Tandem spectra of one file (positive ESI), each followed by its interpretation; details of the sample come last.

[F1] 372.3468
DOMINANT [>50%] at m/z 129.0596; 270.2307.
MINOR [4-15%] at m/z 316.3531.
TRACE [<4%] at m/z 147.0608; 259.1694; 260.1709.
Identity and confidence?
Tentative composition C22H46NO3+. A better scan would help confirm this. Some main peaks are unassigned, so the spectrum may be mixed. Elutes at 714 s.

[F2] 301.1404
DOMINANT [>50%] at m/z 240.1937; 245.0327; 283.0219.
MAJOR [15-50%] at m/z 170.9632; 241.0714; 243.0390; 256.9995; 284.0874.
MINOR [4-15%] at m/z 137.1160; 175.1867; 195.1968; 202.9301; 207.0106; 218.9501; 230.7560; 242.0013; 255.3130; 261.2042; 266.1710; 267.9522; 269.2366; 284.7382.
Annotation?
Tentative composition C16H22NaO4+. A better scan would help confirm this. Elutes at 781 s.

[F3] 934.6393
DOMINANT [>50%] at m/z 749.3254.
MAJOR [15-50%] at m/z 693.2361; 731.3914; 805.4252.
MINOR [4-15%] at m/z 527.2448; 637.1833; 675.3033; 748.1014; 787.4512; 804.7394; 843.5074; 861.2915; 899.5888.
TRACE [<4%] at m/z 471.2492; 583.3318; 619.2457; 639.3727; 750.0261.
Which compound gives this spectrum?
Tentative composition C56H88NO10+. A better scan would help confirm this. Some main peaks are unassigned, so the spectrum may be mixed. Elutes at 784 s.

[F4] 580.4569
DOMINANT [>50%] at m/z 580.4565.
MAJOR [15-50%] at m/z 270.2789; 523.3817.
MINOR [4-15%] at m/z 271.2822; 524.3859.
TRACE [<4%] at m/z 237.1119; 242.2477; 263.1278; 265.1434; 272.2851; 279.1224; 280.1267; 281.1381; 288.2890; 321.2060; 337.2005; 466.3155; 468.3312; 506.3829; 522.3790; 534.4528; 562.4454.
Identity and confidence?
Tentative composition C34H62NO6+. A better scan would help confirm this. Estimated probability 0.83. Elutes at 705 s.
Fragment ions: 242.2477 C15H32NO+ | 270.2789 C17H36NO+ | 337.2005 C19H29O5+ | 466.3155 C26H44NO6+ | 468.3312 C26H46NO6+ | 506.3829 C30H52NO5+ (loss of C4H10O) | 522.3790 C30H52NO6+ (loss of C4H10) | 562.4454 C34H60NO5+ (loss of H2O) | 580.4565 C34H62NO6+ precursor

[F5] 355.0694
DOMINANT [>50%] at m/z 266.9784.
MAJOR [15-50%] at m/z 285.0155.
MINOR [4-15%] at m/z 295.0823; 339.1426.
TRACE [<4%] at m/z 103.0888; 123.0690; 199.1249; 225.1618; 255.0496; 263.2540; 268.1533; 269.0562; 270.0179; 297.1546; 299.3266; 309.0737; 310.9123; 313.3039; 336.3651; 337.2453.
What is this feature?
Likely siloxane background ion. A better scan would help confirm this. Estimated probability 0.93. Elutes at 820 s.

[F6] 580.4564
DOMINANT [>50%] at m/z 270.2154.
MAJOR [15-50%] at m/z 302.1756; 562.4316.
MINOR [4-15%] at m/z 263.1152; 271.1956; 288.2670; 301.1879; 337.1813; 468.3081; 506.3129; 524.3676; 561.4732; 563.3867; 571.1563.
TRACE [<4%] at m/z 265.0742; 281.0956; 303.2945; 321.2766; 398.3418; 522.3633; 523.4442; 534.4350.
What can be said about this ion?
Tentative composition C34H62NO6+. A better scan would help confirm this. Some main peaks are unassigned, so the spectrum may be mixed. Elutes at 727 s.

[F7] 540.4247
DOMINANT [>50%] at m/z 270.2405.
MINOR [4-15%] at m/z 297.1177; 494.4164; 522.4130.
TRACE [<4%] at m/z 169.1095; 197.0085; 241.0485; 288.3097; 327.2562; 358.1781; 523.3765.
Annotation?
Composition C31H58NO6+; not identified further. A better scan would help confirm this. Elutes at 769 s.

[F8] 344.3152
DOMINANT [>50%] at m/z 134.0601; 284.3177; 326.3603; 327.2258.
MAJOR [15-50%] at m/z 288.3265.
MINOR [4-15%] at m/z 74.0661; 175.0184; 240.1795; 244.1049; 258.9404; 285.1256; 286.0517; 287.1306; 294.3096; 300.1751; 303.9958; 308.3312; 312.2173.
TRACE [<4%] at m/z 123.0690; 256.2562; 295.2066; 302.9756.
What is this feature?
Tentative composition C20H42NO3+. Elutes at 660 s.

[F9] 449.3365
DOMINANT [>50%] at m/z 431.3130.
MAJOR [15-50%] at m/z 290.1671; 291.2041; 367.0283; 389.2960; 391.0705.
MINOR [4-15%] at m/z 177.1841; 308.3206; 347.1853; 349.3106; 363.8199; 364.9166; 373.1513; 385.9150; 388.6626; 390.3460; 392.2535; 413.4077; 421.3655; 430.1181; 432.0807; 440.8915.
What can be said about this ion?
Tentative composition C26H45N2O4+. A better scan would help confirm this. Some main peaks are unassigned, so the spectrum may be mixed. Elutes at 813 s.

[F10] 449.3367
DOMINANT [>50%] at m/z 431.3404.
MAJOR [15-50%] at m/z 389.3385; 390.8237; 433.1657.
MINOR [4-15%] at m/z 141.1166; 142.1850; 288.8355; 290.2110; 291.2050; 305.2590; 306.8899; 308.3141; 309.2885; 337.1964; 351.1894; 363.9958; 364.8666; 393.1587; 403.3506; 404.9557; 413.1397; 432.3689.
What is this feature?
Tentative composition C26H45N2O4+. A better scan would help confirm this. Some main peaks are unassigned, so the spectrum may be mixed. Elutes at 711 s.

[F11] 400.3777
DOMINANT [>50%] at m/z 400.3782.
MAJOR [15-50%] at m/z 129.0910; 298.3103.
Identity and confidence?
Tentative composition C24H50NO3+. Estimated probability 0.74. Elutes at 829 s.
Fragment ions: 129.0910 C7H13O2+ | 298.3103 C19H40NO+ | 400.3782 C24H50NO3+ precursor

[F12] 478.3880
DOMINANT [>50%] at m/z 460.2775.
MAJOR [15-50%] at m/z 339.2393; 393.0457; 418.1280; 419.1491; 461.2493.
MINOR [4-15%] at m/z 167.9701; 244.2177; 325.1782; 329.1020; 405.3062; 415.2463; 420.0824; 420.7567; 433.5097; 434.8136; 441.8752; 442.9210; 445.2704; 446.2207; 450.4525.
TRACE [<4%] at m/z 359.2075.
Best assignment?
Tentative composition C29H52NO4+. Some main peaks are unassigned, so the spectrum may be mixed. Elutes at 678 s.

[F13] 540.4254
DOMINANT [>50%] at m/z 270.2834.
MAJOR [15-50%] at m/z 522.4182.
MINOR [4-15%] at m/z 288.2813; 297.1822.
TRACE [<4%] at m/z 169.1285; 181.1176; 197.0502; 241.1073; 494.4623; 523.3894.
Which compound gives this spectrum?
Tentative composition C31H58NO6+. A better scan would help confirm this. Elutes at 747 s.

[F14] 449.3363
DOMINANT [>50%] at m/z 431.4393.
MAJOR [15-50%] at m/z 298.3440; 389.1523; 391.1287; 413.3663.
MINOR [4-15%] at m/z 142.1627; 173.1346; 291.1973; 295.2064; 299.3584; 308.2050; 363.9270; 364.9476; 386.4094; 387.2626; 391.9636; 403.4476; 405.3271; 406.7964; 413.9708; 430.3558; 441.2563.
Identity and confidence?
Tentative composition C26H45N2O4+. A better scan would help confirm this. Some main peaks are unassigned, so the spectrum may be mixed. Elutes at 683 s.

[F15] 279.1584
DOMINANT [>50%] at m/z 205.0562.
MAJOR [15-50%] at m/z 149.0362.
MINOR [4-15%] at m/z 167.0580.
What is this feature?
Tentative composition C16H23O4+. Some main peaks are unassigned, so the spectrum may be mixed. Elutes at 682 s.

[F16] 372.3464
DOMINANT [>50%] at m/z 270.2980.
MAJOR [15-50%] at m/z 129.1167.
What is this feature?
Composition C22H46NO3+; not identified further. A better scan would help confirm this. Elutes at 680 s.

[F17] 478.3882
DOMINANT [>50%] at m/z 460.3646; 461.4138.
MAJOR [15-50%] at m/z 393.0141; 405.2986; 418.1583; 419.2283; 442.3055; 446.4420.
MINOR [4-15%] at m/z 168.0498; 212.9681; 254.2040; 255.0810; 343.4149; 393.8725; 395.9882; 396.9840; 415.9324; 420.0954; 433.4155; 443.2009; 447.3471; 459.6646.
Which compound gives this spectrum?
Tentative composition C29H52NO4+. A better scan would help confirm this. Some main peaks are unassigned, so the spectrum may be mixed. Elutes at 704 s.

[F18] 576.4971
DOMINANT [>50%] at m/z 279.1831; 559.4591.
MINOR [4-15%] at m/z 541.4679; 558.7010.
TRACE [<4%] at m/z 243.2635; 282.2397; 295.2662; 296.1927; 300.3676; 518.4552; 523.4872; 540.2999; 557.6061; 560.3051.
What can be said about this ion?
Tentative composition C36H66NO4+. A better scan would help confirm this. Elutes at 728 s.

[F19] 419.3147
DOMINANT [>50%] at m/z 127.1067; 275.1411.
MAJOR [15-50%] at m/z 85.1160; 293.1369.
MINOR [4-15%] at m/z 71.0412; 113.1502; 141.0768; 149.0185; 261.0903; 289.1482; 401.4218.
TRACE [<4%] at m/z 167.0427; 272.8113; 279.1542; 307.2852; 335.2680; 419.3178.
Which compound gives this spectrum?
Composition C26H43O4+; not identified further. A better scan would help confirm this. Some main peaks are unassigned, so the spectrum may be mixed. Elutes at 812 s.

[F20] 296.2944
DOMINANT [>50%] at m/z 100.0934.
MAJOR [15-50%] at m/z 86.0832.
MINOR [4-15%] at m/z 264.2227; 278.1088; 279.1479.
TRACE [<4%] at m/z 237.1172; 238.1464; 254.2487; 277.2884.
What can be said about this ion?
Tentative composition C19H38NO+. A better scan would help confirm this. Elutes at 691 s.

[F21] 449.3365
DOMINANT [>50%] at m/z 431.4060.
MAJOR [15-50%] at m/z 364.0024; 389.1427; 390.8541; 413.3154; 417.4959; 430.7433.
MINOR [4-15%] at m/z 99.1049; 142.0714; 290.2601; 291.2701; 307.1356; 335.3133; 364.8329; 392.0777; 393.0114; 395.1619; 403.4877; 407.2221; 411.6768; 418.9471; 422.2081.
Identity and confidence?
Tentative composition C26H45N2O4+. A better scan would help confirm this. Some main peaks are unassigned, so the spectrum may be mixed. Elutes at 755 s.

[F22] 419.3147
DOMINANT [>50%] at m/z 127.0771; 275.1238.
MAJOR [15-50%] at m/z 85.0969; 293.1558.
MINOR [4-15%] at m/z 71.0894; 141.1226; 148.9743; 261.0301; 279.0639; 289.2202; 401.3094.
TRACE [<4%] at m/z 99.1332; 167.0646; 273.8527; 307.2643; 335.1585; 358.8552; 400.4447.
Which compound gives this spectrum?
Tentative composition C26H43O4+. A better scan would help confirm this. Some main peaks are unassigned, so the spectrum may be mixed. Elutes at 774 s.

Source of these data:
Source: Homo sapiens
Study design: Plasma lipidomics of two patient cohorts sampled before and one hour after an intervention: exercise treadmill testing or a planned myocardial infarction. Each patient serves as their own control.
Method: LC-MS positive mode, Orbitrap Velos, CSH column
Material: plasma
Extract: modified Folch chloroform/methanol
Study: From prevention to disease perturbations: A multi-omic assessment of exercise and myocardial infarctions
